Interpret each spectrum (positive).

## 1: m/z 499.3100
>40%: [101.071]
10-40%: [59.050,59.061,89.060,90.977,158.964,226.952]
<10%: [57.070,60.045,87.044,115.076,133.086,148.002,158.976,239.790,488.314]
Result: Low-mass fragments fit 133.086 C6H13O3+, 101.071 C4H9N2O+, 89.060 C4H9O2+, 87.044 C4H7O2+, 59.061 C2H7N2+, 59.050 C3H7O+. No confident formula. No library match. Eluted at 5.3 min.

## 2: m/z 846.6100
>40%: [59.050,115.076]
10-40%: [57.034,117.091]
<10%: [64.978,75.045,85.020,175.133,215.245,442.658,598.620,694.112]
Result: Best ion formula, uncertain: C42H88NO15+. Class: Organooxygen compounds. Eluted at 5.3 min.
Fragment ions: 57.034 = C3H5O+; 59.050 = C3H7O+; 75.045 = C3H7O2+; 115.076 = C6H11O2+; 117.091 = C6H13O2+; 175.133 = C9H19O3+
Possible structures for C42H84O15 [M+NH4]+ (probability): CC(O)COC(C)COC(C)COC(C)COC(C)COC(C)COC(C)COC(C)COC(C)COC(C)COC(C)COC(C)COC(C)COCC1CO1 (in silico), p=7%; CC(CO)OCC(C)OCC(C)OCC(C)OCC(C)OCC(C)OCC(C)OCC(C)OCC(C)OCC(C)OCC(C)OCC(C)OCC(C)OCC1CO1 (in silico), p=3%; other, p=90%

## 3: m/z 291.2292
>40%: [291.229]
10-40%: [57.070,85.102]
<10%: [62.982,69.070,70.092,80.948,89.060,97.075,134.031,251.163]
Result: Best ion formula, uncertain: C17H32NaO2+. Another ion of the same compound would help confirm this. Eluted at 5.3 min.
Fragment ions: 57.070 = C4H9+; 69.070 = C5H9+; 85.102 = C6H13+; 291.229 = C17H32NaO2+ precursor

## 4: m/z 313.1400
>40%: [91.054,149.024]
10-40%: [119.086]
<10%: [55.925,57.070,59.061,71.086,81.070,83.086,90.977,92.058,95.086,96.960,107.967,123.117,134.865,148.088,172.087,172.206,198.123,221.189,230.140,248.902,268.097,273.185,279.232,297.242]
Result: Best ion formula, uncertain: C14H21N2O6+. The call may need more than this one scan. Eluted at 5.3 min.
Fragment ions: 57.070 = C4H9+; 71.086 = C5H11+; 81.070 = C6H9+; 83.086 = C6H11+; 91.054 = C7H7+; 95.086 = C7H11+; 119.086 = C9H11+; 149.024 = C8H5O3+; 230.140 = C11H20NO4+ (C3HNO2 lost)

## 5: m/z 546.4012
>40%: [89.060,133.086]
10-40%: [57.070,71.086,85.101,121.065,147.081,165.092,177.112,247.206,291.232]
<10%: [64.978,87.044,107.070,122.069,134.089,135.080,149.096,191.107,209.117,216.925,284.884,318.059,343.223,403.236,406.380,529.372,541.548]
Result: Tentatively CCCCCCCCCc1ccc(OCCOCCOCCOCCOCCOCCOCCO)cc1 or a related isomer (C29H52O8, [M+NH4]+). Class: Benzene and substituted derivatives. Eluted at 5.4 min.
Fragment ions: 57.070 = C4H9+; 71.086 = C5H11+; 85.101 = C6H13+; 87.044 = C4H7O2+; 121.065 = C8H9O+; 147.081 = C10H11O+; 149.096 = C10H13O+; 165.092 = C10H13O2+; 209.117 = C12H17O3+; 247.206 = C17H27O+; 291.232 = C19H31O2+; 529.372 = C29H53O8+ (NH3 lost)
Possible structures for C29H52O8 [M+NH4]+ (probability): CCCCCCCCCc1ccc(OCCOCCOCCOCCOCCOCCOCCO)cc1, p=22%; CCCCCCC(C)(C)c1ccc(OCCOCCOCCOCCOCCOCCOCCO)cc1, p=18%; other, p=60%

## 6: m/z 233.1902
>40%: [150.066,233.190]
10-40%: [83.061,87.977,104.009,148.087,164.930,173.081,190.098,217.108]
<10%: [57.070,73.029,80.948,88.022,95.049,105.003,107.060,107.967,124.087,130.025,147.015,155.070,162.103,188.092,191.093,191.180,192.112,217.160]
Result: Best ion formula, uncertain: C16H25O+. Another ion of the same compound would help confirm this. Much of the strong signal is not assigned to this ion. Eluted at 5.4 min.

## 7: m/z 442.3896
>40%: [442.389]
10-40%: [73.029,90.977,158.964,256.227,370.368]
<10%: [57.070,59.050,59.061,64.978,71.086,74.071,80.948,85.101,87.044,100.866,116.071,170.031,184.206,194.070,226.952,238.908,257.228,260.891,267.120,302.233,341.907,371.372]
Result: Low-mass fragments fit 85.101 C6H13+, 73.029 C3H5O2+, 71.086 C5H11+, 57.070 C4H9+. No confident formula. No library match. Eluted at 5.5 min.

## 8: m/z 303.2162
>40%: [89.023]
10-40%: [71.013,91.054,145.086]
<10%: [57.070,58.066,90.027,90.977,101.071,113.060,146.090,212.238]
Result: Tentatively dibutyl 2-butoxybutanedioate, CCCCOC(=O)CC(OCCCC)C(=O)OCCCC (C16H30O5, [M+H]+). Eluted at 5.5 min.
Fragment ions: 57.070 = C4H9+; 71.013 = C3H3O2+; 89.023 = C3H5O3+; 91.054 = C7H7+; 145.086 = C7H13O3+
Possible structures for C16H30O5 [M+H]+ (probability): dibutyl 2-butoxybutanedioate, CCCCOC(=O)CC(OCCCC)C(=O)OCCCC, p=58%; bis(2-methylpropyl) 2-(2-methylpropoxy)butanedioate, CC(C)COC(=O)CC(OCC(C)C)C(=O)OCC(C)C, p=9%; other, p=33%

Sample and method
Instrument: Q Exactive
Material: water
Run type: medium control
Title: ONR RatStudy
Accession: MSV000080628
